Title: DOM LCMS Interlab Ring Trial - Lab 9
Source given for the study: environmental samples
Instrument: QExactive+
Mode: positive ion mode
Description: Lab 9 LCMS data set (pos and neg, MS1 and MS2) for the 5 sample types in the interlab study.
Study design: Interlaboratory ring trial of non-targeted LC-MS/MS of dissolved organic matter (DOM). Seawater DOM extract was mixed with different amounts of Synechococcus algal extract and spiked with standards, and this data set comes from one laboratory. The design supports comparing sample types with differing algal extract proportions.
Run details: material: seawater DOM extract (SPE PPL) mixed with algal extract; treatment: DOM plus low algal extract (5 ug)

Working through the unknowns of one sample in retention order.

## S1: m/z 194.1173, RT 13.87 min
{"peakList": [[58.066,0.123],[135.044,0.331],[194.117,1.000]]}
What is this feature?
[M]+ of C11H16NO2; a weak lead is (4-carboxyphenyl)methyl-trimethylazanium, C[N+](C)(C)Cc1ccc(C(=O)O)cc1 or something close to it. Confidence 0.52.
Peak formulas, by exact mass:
  58.066 C3H8N+
  135.044 C8H7O2+ loss of C3H9N
  194.117 C11H16NO2+ (precursor)
Possible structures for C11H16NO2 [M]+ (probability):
  (4-carboxyphenyl)methyl-trimethylazanium, C[N+](C)(C)Cc1ccc(C(=O)O)cc1 35%
  (3-carboxyphenyl)methyl-trimethylazanium, C[N+](C)(C)Cc1cccc(C(=O)O)c1 6%
  not listed 59%

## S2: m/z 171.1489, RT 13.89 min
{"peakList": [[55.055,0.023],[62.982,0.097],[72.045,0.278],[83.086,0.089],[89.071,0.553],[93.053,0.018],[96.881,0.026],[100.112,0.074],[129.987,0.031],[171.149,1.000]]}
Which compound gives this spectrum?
Likely 3-Cyclohexyl-1,1-dimethylurea, CN(C)C(=O)NC1CCCCC1 (C9H18N2O, [M+H]+). Confidence 0.72.
Peak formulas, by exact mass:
  55.055 C4H7+
  72.045 C3H6NO+ loss of C6H13N
  83.086 C6H11+ (*C1CCCCC1)
  89.071 C3H9N2O+ loss of C6H10
  100.112 C6H14N+ (*NC1CCCCC1)
  171.149 C9H19N2O+ (precursor)
Possible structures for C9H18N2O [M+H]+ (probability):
  3-Cyclohexyl-1,1-dimethylurea, CN(C)C(=O)NC1CCCCC1 72%
  not listed 28%

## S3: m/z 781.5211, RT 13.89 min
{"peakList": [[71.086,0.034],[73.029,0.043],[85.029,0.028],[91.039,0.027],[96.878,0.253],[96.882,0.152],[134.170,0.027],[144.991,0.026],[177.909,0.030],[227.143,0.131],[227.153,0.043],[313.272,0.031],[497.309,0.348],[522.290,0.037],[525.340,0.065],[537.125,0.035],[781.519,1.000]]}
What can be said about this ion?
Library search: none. No formula scored well. Small ions: 91.039 C3H7O3+, 85.029 C4H5O2+, 73.029 C3H5O2+.

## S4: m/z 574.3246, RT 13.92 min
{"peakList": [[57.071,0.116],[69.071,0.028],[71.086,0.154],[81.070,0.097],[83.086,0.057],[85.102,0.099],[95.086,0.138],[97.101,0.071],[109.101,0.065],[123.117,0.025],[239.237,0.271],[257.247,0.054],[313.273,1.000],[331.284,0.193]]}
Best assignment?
Composition C25H52NO11S+; not identified further.

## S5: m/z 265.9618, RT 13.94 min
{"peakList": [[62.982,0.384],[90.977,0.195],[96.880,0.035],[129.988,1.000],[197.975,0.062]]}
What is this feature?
Likely inorganic or metal-containing ion. Confidence 0.80.

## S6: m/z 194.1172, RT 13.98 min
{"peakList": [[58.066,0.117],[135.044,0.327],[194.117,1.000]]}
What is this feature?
[M]+ of C11H16NO2; a weak lead is (4-carboxyphenyl)methyl-trimethylazanium, C[N+](C)(C)Cc1ccc(C(=O)O)cc1 or something close to it. Confidence 0.52.
Peak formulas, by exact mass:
  58.066 C3H8N+
  135.044 C8H7O2+ loss of C3H9N
  194.117 C11H16NO2+ (precursor)
Possible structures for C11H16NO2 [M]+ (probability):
  (4-carboxyphenyl)methyl-trimethylazanium, C[N+](C)(C)Cc1ccc(C(=O)O)cc1 35%
  (3-carboxyphenyl)methyl-trimethylazanium, C[N+](C)(C)Cc1cccc(C(=O)O)c1 6%
  not listed 59%

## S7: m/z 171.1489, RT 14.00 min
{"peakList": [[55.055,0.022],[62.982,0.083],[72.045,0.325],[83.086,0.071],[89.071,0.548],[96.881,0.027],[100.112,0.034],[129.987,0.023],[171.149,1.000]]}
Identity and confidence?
Likely 3-Cyclohexyl-1,1-dimethylurea, CN(C)C(=O)NC1CCCCC1 (C9H18N2O, [M+H]+). Confidence 0.72.
Peak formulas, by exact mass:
  55.055 C4H7+
  72.045 C3H6NO+ loss of C6H13N
  83.086 C6H11+ (*C1CCCCC1)
  89.071 C3H9N2O+ loss of C6H10
  100.112 C6H14N+ (*NC1CCCCC1)
  171.149 C9H19N2O+ (precursor)
Possible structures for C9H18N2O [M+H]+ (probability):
  3-Cyclohexyl-1,1-dimethylurea, CN(C)C(=O)NC1CCCCC1 72%
  not listed 28%

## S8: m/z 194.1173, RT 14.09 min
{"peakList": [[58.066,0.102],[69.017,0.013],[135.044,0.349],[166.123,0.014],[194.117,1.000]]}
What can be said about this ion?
[M]+ of C11H16NO2; a weak lead is (4-carboxyphenyl)methyl-trimethylazanium, C[N+](C)(C)Cc1ccc(C(=O)O)cc1 or something close to it. Confidence 0.52.
Peak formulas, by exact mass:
  58.066 C3H8N+
  135.044 C8H7O2+ loss of C3H9N
  194.117 C11H16NO2+ (precursor)
Possible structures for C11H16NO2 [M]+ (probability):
  (4-carboxyphenyl)methyl-trimethylazanium, C[N+](C)(C)Cc1ccc(C(=O)O)cc1 35%
  (3-carboxyphenyl)methyl-trimethylazanium, C[N+](C)(C)Cc1cccc(C(=O)O)c1 6%
  not listed 59%

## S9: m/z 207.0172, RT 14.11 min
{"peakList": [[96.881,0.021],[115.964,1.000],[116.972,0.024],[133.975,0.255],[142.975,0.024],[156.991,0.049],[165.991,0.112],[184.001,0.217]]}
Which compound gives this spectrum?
Likely inorganic or metal-containing ion. Confidence 0.80.

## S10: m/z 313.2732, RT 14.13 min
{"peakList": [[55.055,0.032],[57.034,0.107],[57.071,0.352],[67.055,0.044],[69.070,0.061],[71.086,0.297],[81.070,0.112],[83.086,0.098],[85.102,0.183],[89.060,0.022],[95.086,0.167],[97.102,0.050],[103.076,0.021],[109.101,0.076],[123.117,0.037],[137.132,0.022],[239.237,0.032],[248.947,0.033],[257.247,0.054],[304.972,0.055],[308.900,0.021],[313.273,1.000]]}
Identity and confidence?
Probably MG 16:0, C19H38O4, as [M+H-H2O]+. Confidence 0.84.
Peak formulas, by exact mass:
  55.055 C4H7+
  57.034 C3H5O+
  57.071 C4H9+
  67.055 C5H7+
  69.070 C5H9+
  71.086 C5H11+
  81.070 C6H9+
  83.086 C6H11+
  85.102 C6H13+
  95.086 C7H11+
  97.102 C7H13+
  103.076 C5H11O2+
  109.101 C8H13+
  123.117 C9H15+
  137.132 C10H17+
  239.237 C16H31O+ loss of C3H6O2
  257.247 C16H33O2+ loss of C3H4O
  313.273 C19H37O3+ (precursor)

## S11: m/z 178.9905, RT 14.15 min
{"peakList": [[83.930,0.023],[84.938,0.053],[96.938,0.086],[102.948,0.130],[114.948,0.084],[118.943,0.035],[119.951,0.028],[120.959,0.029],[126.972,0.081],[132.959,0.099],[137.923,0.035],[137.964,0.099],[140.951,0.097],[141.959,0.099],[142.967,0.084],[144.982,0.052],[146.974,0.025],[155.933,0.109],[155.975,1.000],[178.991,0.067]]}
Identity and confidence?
Likely inorganic or metal-containing ion. Confidence 0.80.

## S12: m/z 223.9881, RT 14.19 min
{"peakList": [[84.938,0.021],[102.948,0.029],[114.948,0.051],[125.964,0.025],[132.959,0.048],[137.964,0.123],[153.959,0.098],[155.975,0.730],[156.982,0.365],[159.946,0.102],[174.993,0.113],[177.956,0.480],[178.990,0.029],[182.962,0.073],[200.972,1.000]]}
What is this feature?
Likely inorganic or metal-containing ion. Confidence 0.80.

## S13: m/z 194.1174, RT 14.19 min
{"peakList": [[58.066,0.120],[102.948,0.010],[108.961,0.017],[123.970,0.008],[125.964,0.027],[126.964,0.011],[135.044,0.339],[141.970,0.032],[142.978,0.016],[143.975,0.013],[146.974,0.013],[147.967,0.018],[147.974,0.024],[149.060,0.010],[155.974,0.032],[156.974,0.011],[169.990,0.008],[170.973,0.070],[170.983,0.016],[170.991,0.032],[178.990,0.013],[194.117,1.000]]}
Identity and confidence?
C11H16NO2+; most likely C11H15NO2 as [M+H]+. No structure assigned. A better scan would help confirm this. Confidence 0.77.
Peak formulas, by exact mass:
  58.066 C3H8N+
  135.044 C8H7O2+ loss of C3H9N
  194.117 C11H16NO2+ (precursor)

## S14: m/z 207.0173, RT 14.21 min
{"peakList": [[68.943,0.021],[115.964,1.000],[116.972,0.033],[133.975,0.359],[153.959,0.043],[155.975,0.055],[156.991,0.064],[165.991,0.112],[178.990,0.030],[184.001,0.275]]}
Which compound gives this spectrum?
Likely inorganic or metal-containing ion. A better scan would help confirm this. Confidence 0.78.

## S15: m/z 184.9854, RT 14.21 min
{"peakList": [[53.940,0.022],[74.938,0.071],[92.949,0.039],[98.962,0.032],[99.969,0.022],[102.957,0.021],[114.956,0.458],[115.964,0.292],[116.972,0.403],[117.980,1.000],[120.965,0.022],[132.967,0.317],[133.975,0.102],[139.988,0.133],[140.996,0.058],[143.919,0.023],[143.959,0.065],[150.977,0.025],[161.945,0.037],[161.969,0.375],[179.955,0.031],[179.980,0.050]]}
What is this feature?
Likely inorganic or metal-containing ion. Confidence 0.80.

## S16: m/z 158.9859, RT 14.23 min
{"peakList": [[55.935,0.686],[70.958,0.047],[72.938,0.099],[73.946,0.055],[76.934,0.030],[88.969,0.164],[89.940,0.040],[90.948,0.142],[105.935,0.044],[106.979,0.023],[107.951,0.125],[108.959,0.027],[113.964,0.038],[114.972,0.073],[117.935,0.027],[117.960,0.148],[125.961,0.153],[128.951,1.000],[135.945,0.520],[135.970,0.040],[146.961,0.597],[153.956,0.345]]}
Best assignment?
Likely inorganic or metal-containing ion. Confidence 0.80.

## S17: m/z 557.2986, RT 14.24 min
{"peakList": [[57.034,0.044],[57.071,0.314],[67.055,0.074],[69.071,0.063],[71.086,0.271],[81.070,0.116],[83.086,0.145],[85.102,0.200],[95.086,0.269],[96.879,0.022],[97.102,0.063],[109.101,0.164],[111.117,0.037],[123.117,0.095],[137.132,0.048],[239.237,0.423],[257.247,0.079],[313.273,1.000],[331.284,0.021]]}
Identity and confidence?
Composition C25H49O11S+; not identified further. Class: Glycerolipids. Confidence 0.96.
Peak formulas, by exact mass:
  57.034 C3H5O+
  57.071 C4H9+
  67.055 C5H7+
  69.071 C5H9+
  71.086 C5H11+
  81.070 C6H9+
  83.086 C6H11+
  85.102 C6H13+
  95.086 C7H11+
  97.102 C7H13+
  109.101 C8H13+
  123.117 C9H15+
  137.132 C10H17+
  239.237 C16H31O+
  257.247 C16H33O2+

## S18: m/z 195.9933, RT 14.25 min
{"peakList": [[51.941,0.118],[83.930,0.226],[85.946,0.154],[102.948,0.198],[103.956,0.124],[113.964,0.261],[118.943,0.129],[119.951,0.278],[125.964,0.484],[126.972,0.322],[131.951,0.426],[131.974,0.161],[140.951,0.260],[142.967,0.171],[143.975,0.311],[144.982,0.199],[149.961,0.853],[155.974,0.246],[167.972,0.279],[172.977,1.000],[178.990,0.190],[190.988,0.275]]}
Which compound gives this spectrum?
Likely inorganic or metal-containing ion. Confidence 0.80.

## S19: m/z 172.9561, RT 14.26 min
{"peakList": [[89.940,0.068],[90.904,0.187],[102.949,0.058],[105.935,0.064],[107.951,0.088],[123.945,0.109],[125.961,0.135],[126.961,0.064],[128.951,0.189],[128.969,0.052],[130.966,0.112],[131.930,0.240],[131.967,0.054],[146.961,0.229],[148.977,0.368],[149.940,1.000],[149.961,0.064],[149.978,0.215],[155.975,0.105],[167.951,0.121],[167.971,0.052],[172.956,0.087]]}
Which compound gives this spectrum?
Likely inorganic or metal-containing ion. Confidence 0.80.

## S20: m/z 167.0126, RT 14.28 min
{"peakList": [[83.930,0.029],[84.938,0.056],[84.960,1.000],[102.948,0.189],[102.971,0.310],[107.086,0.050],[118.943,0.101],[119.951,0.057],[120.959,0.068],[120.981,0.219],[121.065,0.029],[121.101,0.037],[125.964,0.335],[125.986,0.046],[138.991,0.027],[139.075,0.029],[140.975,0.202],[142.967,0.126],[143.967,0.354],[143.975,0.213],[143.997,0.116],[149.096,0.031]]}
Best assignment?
Likely inorganic or metal-containing ion. Confidence 0.80.

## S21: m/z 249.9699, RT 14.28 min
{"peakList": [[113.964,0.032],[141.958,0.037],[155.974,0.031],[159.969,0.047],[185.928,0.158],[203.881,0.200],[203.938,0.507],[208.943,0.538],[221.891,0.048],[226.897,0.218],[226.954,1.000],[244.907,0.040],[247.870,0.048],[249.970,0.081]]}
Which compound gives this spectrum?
Likely inorganic or metal-containing ion. Confidence 0.80.

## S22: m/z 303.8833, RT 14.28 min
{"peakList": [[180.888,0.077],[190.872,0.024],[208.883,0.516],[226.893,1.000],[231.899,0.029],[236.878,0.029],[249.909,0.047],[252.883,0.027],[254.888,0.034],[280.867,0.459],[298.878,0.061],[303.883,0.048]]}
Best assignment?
Likely inorganic or metal-containing ion. Confidence 0.80.
